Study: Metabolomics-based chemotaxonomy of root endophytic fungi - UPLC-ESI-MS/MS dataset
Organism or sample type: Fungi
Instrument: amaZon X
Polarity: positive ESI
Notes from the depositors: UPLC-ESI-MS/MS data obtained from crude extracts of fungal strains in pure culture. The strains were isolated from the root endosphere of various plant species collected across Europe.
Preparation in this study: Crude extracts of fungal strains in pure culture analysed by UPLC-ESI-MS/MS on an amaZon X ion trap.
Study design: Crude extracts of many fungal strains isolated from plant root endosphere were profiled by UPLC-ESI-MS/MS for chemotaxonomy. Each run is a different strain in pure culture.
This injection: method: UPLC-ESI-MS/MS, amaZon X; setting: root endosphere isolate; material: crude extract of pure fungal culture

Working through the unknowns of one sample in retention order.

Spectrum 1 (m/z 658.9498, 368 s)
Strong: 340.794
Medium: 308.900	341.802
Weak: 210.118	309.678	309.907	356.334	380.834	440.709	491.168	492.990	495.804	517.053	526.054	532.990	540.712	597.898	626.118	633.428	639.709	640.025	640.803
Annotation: Likely inorganic or metal-containing ion. Confidence 0.65.

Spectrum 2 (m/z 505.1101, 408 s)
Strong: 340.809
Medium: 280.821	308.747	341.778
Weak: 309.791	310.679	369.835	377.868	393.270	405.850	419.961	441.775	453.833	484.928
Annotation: Likely inorganic or metal-containing ion. Confidence 0.65.

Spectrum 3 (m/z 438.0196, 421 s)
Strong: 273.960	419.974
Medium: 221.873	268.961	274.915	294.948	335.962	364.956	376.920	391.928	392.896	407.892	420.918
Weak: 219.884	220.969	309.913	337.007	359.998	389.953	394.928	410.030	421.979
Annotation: Likely inorganic or metal-containing ion. Confidence 0.65.

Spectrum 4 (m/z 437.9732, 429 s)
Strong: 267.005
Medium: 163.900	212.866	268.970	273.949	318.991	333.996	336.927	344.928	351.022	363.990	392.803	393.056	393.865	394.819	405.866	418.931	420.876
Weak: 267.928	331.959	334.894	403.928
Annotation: Likely inorganic or metal-containing ion. Confidence 0.65.

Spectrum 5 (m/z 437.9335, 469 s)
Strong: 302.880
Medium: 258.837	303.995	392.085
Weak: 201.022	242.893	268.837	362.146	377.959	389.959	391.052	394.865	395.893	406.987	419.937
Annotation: Likely inorganic or metal-containing ion. Confidence 0.65.
